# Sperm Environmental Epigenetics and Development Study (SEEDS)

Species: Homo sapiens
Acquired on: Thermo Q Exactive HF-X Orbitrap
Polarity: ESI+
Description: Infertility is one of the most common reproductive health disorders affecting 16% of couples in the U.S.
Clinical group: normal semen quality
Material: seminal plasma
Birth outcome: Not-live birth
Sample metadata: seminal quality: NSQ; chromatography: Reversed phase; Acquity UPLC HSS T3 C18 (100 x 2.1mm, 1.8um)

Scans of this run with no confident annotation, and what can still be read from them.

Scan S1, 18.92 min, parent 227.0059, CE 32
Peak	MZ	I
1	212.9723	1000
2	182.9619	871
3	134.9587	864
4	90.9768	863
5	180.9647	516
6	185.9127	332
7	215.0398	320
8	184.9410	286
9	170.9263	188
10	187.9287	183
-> Likely inorganic or metal-containing ion. Confidence 0.80. The spectrum may be mixed.

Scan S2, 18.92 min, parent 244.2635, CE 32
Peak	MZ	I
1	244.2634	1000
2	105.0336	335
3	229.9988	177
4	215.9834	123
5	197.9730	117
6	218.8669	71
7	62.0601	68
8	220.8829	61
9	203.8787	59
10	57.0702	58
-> C15H34NO+; most likely C15H33NO as [M+H]+. No structure assigned. The spectrum may be mixed.

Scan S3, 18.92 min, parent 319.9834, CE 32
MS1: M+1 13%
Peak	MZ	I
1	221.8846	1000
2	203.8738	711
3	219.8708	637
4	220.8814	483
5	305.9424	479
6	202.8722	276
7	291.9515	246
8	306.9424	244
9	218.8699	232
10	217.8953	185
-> Likely inorganic or metal-containing ion. Confidence 0.80.

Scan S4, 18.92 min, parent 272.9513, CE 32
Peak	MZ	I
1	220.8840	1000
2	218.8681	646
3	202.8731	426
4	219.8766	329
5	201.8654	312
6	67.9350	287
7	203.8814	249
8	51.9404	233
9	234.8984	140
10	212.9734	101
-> Likely inorganic or metal-containing ion. Confidence 0.80. The spectrum may be mixed.

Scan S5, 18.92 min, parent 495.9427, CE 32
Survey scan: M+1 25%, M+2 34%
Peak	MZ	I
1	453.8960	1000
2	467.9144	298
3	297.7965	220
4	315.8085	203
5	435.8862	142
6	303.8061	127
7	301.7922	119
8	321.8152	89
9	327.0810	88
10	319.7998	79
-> Likely inorganic or metal-containing ion. Confidence 0.80.

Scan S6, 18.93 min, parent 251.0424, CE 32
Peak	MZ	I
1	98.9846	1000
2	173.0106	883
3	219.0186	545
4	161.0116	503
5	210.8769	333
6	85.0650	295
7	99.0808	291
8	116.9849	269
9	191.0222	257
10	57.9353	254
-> Fragments with one fitting formula: 99.0808 C6H11O+, 85.0650 C5H9O+. The spectrum may be mixed.

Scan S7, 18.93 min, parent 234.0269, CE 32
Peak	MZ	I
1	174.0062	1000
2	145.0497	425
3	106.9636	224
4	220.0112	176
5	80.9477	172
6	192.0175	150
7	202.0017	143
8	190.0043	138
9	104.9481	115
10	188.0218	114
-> Formula candidates: C6H9N3O5P+ (59% of fragment height). Mass differences fit C2H4O2 to 174.0062. Fragments with one fitting formula: 145.0497 C6H9O4+. The spectrum may be mixed.

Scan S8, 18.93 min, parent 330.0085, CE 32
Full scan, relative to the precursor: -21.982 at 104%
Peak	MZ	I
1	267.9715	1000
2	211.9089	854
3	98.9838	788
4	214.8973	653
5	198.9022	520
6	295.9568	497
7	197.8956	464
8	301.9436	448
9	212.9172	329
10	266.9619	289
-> Likely inorganic or metal-containing ion. Confidence 0.80.

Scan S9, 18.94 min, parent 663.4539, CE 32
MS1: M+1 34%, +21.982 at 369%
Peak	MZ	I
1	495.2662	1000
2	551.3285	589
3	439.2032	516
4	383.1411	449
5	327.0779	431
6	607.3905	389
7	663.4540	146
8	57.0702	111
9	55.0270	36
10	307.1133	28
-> Likely Tris(2,4-di-tert-butylphenyl)phosphate, CC(C)(C)c1ccc(OP(=O)(Oc2ccc(C(C)(C)C)cc2C(C)(C)C)Oc2ccc(C(C)(C)C)cc2C(C)(C)C)c(C(C)(C)C)c1 or a close isomer (C42H63O4P, [M+H]+). Likely class: Organic phosphoric acids and derivatives. Confidence 0.80.
Candidates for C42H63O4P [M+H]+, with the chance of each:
  Tris(2,4-di-tert-butylphenyl)phosphate, CC(C)(C)c1ccc(OP(=O)(Oc2ccc(C(C)(C)C)cc2C(C)(C)C)Oc2ccc(C(C)(C)C)cc2C(C)(C)C)c(C(C)(C)C)c1, p=47%
  tris(3,5-ditert-butylphenyl) phosphate, CC(C)(C)c1cc(OP(=O)(Oc2cc(C(C)(C)C)cc(C(C)(C)C)c2)Oc2cc(C(C)(C)C)cc(C(C)(C)C)c2)cc(C(C)(C)C)c1, p=5%
  tris[2-(2,4,4-trimethylpentan-2-yl)phenyl] phosphate, CC(C)(C)CC(C)(C)c1ccccc1OP(=O)(Oc1ccccc1C(C)(C)CC(C)(C)C)Oc1ccccc1C(C)(C)CC(C)(C)C, p=5%
  other, p=43%
Annotated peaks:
  57.0702: C4H9+
  327.0779: C18H16O4P+
  383.1411: C22H24O4P+
  439.2032: C26H32O4P+
  495.2662: C30H40O4P+ (C12H24 lost)
  551.3285: C34H48O4P+ (C8H16 lost)
  607.3905: C38H56O4P+ (C4H8 lost)
  663.4540: C42H64O4P+ (precursor)

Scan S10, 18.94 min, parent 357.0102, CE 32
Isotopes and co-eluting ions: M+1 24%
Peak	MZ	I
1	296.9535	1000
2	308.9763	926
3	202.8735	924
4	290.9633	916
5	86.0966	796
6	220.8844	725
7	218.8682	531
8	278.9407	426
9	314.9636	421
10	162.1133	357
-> Likely inorganic or metal-containing ion. Confidence 0.80.

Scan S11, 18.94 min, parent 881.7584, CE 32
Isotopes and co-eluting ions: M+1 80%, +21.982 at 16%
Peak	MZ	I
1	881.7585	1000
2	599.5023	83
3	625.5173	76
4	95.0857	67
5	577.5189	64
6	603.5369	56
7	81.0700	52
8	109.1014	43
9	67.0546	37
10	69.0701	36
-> C55H102NaO6+; most likely C55H102O6 as [M+Na]+. No structure assigned. Likely class: Glycerolipids. Confidence 0.91.
Annotated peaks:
  67.0546: C5H7+
  69.0701: C5H9+
  81.0700: C6H9+
  95.0857: C7H11+
  109.1014: C8H13+
  603.5369: C39H71O4+
  625.5173: C39H70NaO4+
  881.7585: C55H102NaO6+ (precursor)

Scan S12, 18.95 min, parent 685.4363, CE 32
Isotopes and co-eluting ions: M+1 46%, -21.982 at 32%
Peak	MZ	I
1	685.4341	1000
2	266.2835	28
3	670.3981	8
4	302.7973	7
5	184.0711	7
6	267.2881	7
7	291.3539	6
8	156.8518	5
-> The ion is C42H63NaO4P+. Another ion of the same compound would help confirm this.

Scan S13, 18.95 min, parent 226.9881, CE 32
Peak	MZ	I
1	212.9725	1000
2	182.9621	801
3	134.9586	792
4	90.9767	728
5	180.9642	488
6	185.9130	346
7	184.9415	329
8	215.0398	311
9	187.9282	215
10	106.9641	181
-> Likely inorganic or metal-containing ion. Confidence 0.80. The spectrum may be mixed.

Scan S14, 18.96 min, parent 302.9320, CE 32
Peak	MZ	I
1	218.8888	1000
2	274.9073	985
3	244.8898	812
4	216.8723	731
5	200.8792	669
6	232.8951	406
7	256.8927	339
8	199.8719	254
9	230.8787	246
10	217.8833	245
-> Likely inorganic or metal-containing ion. Confidence 0.80. The spectrum may be mixed.

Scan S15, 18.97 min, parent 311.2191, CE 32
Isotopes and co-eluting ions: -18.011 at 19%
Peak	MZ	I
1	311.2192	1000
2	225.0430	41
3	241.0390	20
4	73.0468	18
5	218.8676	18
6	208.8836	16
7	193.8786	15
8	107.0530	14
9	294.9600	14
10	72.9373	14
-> Reads as magnesium adduct ion (MgC18H32ONa+). This scan alone may not settle the call. Confidence 0.95.
